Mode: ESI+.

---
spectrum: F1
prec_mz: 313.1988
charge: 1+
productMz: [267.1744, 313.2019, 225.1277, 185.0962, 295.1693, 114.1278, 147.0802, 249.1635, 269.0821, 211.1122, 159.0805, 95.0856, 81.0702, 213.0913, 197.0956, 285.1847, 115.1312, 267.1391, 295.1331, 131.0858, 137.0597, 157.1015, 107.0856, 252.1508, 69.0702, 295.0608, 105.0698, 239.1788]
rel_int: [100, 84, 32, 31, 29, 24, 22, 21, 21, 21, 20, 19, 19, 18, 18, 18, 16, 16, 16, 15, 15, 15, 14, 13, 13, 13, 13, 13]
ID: Low-mass fragments fit 157.1015 C12H13+, 114.1278 C7H16N+, 107.0856 C8H11+, 105.0698 C8H9+, 95.0856 C7H11+, 81.0702 C6H9+, 69.0702 C5H9+. tR 263 s.

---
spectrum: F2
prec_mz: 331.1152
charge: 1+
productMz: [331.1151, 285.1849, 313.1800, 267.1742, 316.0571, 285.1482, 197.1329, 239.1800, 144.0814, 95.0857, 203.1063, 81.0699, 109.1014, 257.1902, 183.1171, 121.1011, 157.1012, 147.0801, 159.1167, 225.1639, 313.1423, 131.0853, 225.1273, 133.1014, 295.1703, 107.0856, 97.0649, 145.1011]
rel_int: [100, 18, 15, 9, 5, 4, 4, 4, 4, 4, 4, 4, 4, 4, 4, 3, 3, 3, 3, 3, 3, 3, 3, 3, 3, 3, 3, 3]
annotation: ["C16H20NaO6+ precursor", null, null, null, null, null, null, null, null, "C7H11+", "C13H15O2+", "C6H9+", "C8H13+", null, "C14H15+", null, "C12H13+", "C10H11O+", null, null, null, null, null, null, null, "C8H11+", "C6H9O+", null]
ID: C16H20NaO6+; most likely C16H20O6 as [M+Na]+. No structure assigned. Another ion of the same compound would help confirm this. Confidence 0.91. tR 268 s.

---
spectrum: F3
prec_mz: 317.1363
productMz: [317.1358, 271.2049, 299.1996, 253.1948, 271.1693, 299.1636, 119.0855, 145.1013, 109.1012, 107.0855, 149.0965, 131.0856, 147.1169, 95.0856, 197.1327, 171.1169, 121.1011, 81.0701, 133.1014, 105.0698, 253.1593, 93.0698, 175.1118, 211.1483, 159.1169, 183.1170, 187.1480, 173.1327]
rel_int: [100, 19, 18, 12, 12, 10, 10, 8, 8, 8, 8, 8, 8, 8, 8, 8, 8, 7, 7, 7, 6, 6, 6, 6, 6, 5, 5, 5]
annotation: ["C16H22NaO5+ precursor", null, null, null, null, null, "C9H11+", null, "C8H13+", "C8H11+", "C10H13O+", null, null, "C7H11+", "C15H17+", "C13H15+", null, "C6H9+", null, "C8H9+", null, "C7H9+", "C12H15O+", null, null, "C14H15+", "C14H19+", "C13H17+"]
ID: Tentative composition C16H22NaO5+. Another ion of the same compound would help confirm this. Confidence 0.87. tR 276 s.

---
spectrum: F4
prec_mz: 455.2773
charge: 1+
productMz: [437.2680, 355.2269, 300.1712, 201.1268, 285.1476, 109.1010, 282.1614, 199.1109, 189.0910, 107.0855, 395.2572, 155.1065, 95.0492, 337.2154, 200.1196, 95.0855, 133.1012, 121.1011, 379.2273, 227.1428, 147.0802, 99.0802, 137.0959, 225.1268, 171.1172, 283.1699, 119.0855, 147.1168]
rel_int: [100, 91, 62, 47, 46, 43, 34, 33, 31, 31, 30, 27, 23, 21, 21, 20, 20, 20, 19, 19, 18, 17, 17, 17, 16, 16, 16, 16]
annotation: ["C28H37O4+ loss of H2O", "C23H31O3+", "C19H24O3+•", "C14H17O+", "C18H21O3+", "C8H13+", "C19H22O2+•", "C14H15O+", "C12H13O2+", "C8H11+", "C26H35O3+ loss of C2H4O2", "C9H15O2+", "C6H7O+", "C23H29O2+", "C14H16O+•", "C7H11+", null, null, "C25H31O3+ loss of C3H8O2", "C16H19O+", "C10H11O+", "C6H11O+", "C9H13O+", "C16H17O+", "C13H15+", "C19H23O2+", "C9H11+", null]
ID: Tentative composition C28H39O5+. Confidence 0.70. tR 279 s.

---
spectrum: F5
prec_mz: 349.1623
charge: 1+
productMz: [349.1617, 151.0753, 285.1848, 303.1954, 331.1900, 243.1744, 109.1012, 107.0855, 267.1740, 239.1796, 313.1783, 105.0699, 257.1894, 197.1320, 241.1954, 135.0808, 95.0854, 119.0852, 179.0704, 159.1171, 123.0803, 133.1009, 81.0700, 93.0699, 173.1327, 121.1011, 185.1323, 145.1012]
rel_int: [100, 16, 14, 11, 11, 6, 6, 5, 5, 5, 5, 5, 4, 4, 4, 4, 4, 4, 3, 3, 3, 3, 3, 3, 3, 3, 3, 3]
annotation: ["C17H26NaO6+ precursor", "C9H11O2+", null, null, null, null, "C8H13+", "C8H11+", null, null, null, "C8H9+", null, "C15H17+", null, "C9H11O+", "C7H11+", "C9H11+", "C10H11O3+", null, "C8H11O+", null, "C6H9+", "C7H9+", "C13H17+", null, "C14H17+", null]
ID: Tentative composition C17H26NaO6+. Another ion of the same compound would help confirm this. Confidence 0.62. tR 279 s.

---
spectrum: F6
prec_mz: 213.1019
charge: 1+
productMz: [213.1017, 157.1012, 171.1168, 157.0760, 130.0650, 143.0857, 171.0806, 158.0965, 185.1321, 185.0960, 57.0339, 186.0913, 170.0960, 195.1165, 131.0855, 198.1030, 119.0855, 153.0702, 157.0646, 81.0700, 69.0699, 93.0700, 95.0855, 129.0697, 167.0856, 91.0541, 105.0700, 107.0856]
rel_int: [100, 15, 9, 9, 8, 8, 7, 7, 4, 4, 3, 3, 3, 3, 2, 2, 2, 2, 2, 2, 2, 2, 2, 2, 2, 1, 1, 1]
annotation: ["C13H13N2O+ precursor", "C12H13+ loss of CN2O", null, "C10H9N2+ loss of C3H4O", "C9H8N+ loss of C4H5NO", "C11H11+ loss of C2H2N2O", "C12H11O+ loss of CH2N2", "C11H12N+ loss of C2HNO", null, null, "C3H5O+", "C12H12NO+ loss of HCN", "C12H12N+ loss of HNCO", null, null, null, "C9H11+ loss of C4H2N2O", "C12H9+ loss of CH4N2O", "C11H9O+ loss of C2H4N2", "C6H9+", "C5H9+", "C7H9+", null, "C10H9+ loss of C3H4N2O", null, "C7H7+", "C8H9+", null]
ID: Tentatively 1,3-Diphenylurea, O=C(Nc1ccccc1)Nc1ccccc1 (C13H12N2O, [M+H]+). This scan alone may not settle the call. Confidence 0.69. tR 284 s.
Candidates for C13H12N2O [M+H]+, with the chance of each: 1,3-Diphenylurea, O=C(Nc1ccccc1)Nc1ccccc1: 0.69; something else: 0.31

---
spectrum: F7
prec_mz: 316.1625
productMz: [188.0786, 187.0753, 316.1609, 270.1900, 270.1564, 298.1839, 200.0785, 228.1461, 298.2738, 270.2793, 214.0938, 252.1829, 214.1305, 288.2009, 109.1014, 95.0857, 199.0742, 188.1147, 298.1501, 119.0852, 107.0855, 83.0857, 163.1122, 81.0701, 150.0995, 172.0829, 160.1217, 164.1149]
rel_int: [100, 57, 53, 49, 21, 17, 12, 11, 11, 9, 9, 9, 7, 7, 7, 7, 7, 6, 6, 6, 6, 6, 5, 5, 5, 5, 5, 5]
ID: Neutral losses: CH2O2 to 270.1564. Low-mass fragments fit 119.0852 C9H11+, 109.1014 C8H13+, 107.0855 C8H11+, 95.0857 C7H11+, 83.0857 C6H11+, 81.0701 C6H9+. tR 287 s.

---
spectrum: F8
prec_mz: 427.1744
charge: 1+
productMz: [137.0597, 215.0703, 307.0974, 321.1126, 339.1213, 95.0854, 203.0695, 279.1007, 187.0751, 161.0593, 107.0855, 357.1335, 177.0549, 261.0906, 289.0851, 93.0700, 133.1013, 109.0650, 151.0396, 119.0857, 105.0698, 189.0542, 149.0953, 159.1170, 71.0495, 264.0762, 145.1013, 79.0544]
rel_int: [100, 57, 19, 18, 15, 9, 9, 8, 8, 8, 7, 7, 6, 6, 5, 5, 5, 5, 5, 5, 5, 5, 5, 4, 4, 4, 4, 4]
annotation: ["C8H9O2+", "C13H11O3+", "C19H15O4+", "C20H17O4+", null, "C7H11+", "C12H11O3+", "C18H15O3+", "C12H11O2+", "C10H9O2+", "C8H11+", "C20H21O6+ loss of C4H6O", "C10H9O3+", "C18H13O2+", null, "C7H9+", null, "C7H9O+", "C8H7O3+", "C9H11+", "C8H9+", "C11H9O3+", "C10H13O+", null, "C4H7O+", null, null, "C6H7+"]
ID: C24H27O7+; most likely C24H26O7 as [M+H]+. No structure assigned. Confidence 0.71. tR 288 s.
Candidates for C24H26O7 [M+H]+, with the chance of each: CCCC(=O)OCC1c2cc(C=CC=O)cc(OC)c2OC1c1ccc(O)c(OC)c1 (in silico): 0.12; something else: 0.88

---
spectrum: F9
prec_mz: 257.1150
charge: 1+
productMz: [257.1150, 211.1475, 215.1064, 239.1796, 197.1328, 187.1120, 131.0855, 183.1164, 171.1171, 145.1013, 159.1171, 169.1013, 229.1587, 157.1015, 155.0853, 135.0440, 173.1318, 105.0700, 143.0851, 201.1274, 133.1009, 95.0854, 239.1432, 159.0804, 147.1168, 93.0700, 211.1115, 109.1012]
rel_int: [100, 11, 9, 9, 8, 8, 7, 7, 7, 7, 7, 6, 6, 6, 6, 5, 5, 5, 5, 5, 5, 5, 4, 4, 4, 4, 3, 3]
annotation: ["C14H18NaO3+ precursor", null, "C14H15O2+ loss of H3NaO", null, null, "C13H15O+ loss of CH3NaO2", null, "C14H15+ loss of H3NaO3", "C13H15+ loss of CH3NaO3", null, null, "C13H13+ loss of CH5NaO3", null, "C12H13+", "C12H11+", "C8H7O2+", "C13H17+ loss of CHNaO3", "C8H9+", "C11H11+", null, null, "C7H11+", null, "C11H11O+ loss of C3H7NaO2", null, "C7H9+", null, "C8H13+"]
ID: Tentative composition C14H18NaO3+. Confidence 0.56. tR 291 s.

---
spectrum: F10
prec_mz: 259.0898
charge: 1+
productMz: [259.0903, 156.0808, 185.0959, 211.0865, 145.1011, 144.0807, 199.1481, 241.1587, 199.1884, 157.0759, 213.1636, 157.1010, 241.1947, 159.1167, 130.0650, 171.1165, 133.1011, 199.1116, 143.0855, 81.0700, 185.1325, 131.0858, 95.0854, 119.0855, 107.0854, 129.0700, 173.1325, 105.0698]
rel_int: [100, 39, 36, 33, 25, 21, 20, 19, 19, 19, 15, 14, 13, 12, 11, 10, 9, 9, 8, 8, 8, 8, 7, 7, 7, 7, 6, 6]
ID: Neutral losses: CH4S to 211.0865. Ranked ion formulas (unconfirmed): C14H15N2OS+ (71% of fragment height). Top candidate: [M+H]+ of C14H14N2OS. Under C14H15N2OS+: main product ions: 211.0865 C13H11N2O+, 199.1116 C14H15O+, 185.0959 C13H13O+, 171.1165 C13H15+, 157.1010 C12H13+, 157.0759 C10H9N2+, 156.0808 C11H10N+, 144.0807 C10H10N+, 143.0855 C11H11+, 130.0650 C9H8N+, 129.0700 C10H9+, 119.0855 C9H11+, 107.0854 C8H11+, 105.0698 C8H9+, 95.0854 C7H11+, 81.0700 C6H9+. tR 300 s.

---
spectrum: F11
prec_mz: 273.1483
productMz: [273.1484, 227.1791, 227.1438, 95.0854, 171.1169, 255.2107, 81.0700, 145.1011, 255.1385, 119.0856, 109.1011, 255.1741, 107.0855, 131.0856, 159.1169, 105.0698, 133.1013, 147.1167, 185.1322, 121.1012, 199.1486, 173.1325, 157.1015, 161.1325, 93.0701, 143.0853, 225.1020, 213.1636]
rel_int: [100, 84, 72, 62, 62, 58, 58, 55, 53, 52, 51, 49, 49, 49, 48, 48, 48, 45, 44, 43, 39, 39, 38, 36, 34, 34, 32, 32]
annotation: ["C17H21O3+ precursor", null, "C16H19O+ loss of CH2O2", "C7H11+", "C13H15+", null, "C6H9+", null, "C17H19O2+ loss of H2O", "C9H11+", "C8H13+", null, "C8H11+", null, null, "C8H9+", null, null, "C14H17+ loss of C3H4O3", null, "C15H19+ loss of C2H2O3", "C13H17+", "C12H13+", "C12H17+", "C7H9+", "C11H11+", null, null]
ID: Composition C17H21O3+; not identified further. Confidence 0.99. tR 314 s.

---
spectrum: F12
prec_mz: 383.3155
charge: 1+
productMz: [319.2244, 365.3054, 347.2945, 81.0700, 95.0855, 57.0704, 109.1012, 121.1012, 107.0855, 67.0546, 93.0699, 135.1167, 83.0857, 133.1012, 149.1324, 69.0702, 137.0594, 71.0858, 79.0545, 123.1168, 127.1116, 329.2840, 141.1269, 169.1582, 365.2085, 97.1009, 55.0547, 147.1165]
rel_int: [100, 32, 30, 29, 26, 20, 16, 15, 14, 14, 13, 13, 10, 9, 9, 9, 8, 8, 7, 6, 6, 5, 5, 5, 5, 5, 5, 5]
annotation: [null, "C23H41O3+ loss of H2O", "C23H39O2+ loss of 2 H2O", "C6H9+", "C7H11+", "C4H9+", "C8H13+", null, "C8H11+", "C5H7+", "C7H9+", "C10H15+", "C6H11+", null, "C11H17+", "C5H9+", "C8H9O2+", "C5H11+", "C6H7+", "C9H15+", "C8H15O+", "C23H37O+ loss of 3 H2O", "C9H17O+", "C11H21O+", null, "C7H13+", "C4H7+", null]
ID: C23H43O4+; most likely C23H42O4 as [M+H]+. No structure assigned. Confidence 0.82. tR 314 s.

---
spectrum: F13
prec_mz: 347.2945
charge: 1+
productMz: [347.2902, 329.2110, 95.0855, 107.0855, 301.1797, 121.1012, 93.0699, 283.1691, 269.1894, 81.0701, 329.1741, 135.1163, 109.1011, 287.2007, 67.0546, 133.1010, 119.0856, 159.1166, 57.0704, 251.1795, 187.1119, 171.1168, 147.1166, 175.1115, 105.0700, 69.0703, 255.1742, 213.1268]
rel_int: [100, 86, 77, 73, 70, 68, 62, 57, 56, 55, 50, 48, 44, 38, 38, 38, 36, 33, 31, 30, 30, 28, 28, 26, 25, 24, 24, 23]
annotation: [null, null, "C7H11+", "C8H11+", null, null, "C7H9+", null, null, "C6H9+", null, "C10H15+", "C8H13+", null, "C5H7+", null, "C9H11+", null, "C4H9+", null, "C13H15O+", "C13H15+", null, "C12H15O+", "C8H9+", "C5H9+", null, null]
ID: Composition C23H39O2+; not identified further. Confidence 0.97. tR 315 s.
Candidates for C23H38O2 [M+H]+, with the chance of each: Rosterolone, CCCC1(O)CCC2C3CCC4CC(=O)CC(C)C4(C)C3CCC21C: 0.46; CCCC1(O)CCC2C3CCC4CC(=O)C(C)CC4(C)C3CCC21C: 0.07; CCC12CCC(C)(O)CC1CCC1C3CCC(C(C)=O)C3(C)CCC12: 0.05; something else: 0.42

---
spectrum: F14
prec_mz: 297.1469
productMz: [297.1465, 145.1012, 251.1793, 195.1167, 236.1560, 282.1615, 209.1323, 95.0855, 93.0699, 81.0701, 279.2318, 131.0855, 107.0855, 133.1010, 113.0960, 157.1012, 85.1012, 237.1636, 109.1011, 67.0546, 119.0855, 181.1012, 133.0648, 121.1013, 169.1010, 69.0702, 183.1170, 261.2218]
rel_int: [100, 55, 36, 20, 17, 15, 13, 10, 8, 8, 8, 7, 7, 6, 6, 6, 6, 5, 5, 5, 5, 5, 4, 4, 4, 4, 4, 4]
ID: Low-mass fragments fit 169.1010 C13H13+, 157.1012 C12H13+, 119.0855 C9H11+, 113.0960 C7H13O+, 109.1011 C8H13+, 107.0855 C8H11+, 95.0855 C7H11+, 93.0699 C7H9+, 85.1012 C6H13+, 81.0701 C6H9+, 69.0702 C5H9+, 67.0546 C5H7+. tR 316 s.

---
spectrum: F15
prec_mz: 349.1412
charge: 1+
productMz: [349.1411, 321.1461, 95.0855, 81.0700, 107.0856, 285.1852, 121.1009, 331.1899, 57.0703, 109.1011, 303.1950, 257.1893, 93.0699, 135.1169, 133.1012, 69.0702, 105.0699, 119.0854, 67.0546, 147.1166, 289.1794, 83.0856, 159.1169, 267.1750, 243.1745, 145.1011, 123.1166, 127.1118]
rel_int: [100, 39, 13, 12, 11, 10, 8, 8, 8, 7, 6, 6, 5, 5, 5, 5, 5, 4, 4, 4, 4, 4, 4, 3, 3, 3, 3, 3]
annotation: ["C20H22NaO4+ precursor", "C19H22NaO3+ loss of CO", "C7H11+", "C6H9+", "C8H11+", null, null, null, "C4H9+", "C8H13+", null, null, "C7H9+", "C10H15+", null, "C5H9+", "C8H9+", "C9H11+", "C5H7+", null, null, "C6H11+", null, null, null, null, "C9H15+", "C8H15O+"]
ID: Tentative composition C20H22NaO4+. This scan alone may not settle the call. Confidence 0.69. tR 323 s.

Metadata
Source given for the study: environmental samples
Instrument: Q Exactive
Preparation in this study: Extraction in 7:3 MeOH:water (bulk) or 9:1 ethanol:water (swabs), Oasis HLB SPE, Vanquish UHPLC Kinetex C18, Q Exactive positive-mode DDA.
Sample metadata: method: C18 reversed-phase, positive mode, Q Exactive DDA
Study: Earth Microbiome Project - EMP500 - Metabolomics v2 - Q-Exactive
